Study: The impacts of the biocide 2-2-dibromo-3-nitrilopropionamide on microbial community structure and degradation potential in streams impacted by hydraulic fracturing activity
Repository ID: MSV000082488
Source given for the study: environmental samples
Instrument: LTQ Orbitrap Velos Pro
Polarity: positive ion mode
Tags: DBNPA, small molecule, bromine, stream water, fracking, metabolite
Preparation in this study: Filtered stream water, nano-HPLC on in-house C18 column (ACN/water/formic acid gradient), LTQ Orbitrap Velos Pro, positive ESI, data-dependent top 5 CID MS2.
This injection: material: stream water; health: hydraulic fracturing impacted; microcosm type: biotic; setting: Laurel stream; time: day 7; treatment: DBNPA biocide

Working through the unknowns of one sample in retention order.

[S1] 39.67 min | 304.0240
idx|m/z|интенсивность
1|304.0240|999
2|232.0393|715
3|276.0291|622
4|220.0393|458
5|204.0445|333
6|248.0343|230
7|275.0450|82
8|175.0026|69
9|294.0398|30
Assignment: Likely metal adduct ion. (p = 0.57)

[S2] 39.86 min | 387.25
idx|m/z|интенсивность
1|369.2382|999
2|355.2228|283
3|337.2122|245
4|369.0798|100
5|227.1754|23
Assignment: No confident formula. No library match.

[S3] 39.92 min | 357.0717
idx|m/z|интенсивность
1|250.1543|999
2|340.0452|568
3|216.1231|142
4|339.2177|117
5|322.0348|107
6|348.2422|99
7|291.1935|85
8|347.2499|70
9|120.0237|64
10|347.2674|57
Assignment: No confident formula. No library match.

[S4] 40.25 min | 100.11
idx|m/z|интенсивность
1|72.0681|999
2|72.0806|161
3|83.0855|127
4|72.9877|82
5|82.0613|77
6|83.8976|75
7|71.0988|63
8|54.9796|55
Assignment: Fragments with one fitting formula: 72.0806 C4H10N+. No confident formula. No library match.

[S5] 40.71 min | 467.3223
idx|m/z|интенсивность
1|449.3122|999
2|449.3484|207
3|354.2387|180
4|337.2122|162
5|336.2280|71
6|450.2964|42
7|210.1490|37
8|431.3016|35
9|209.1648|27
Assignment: No confident formula. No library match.

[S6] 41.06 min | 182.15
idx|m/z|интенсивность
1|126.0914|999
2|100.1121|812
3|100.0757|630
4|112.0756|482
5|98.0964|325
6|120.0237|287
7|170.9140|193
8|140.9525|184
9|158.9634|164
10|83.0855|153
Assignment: Fragments with one fitting formula: 100.1121 C6H14N+. No confident formula. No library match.

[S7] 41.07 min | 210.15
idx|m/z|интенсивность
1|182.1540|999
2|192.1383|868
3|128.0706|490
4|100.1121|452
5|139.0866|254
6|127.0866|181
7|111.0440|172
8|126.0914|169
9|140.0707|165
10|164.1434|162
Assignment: Fragments with one fitting formula: 164.1434 C11H18N+, 100.1121 C6H14N+. No confident formula. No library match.

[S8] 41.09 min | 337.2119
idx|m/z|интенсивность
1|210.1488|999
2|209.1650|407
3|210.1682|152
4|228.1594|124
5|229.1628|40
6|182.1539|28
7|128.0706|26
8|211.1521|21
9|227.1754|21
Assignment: No confident formula. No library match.

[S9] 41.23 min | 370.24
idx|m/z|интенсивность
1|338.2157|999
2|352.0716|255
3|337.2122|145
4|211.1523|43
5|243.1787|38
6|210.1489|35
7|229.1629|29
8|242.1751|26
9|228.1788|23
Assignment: No confident formula. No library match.

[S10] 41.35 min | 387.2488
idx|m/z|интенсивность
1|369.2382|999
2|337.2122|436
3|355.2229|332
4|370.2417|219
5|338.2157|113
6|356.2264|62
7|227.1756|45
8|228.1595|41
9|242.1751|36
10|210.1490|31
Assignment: No confident formula. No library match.

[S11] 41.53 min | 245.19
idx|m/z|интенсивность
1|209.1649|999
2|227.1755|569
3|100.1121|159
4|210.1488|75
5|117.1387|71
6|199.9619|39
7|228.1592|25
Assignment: No confident formula. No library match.

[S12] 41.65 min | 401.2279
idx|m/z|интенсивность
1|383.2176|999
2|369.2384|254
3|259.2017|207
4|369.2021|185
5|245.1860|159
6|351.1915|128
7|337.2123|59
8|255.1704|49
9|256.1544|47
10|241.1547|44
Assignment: No confident formula. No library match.

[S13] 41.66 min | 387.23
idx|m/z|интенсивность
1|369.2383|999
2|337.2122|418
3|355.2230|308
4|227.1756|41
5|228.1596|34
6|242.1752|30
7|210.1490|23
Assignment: Best ion formula, uncertain: C19H33N2O6+. The selected precursor is its M+2 isotope peak.

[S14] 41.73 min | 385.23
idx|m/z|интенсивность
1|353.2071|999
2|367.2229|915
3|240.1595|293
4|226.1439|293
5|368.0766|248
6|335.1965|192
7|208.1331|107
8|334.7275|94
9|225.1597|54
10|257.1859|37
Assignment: No confident formula. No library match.

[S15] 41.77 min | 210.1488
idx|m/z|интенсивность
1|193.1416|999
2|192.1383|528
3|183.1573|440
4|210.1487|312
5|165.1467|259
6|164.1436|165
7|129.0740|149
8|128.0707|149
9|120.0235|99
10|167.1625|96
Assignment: Fragments with one fitting formula: 164.1436 C11H18N+. No confident formula. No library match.
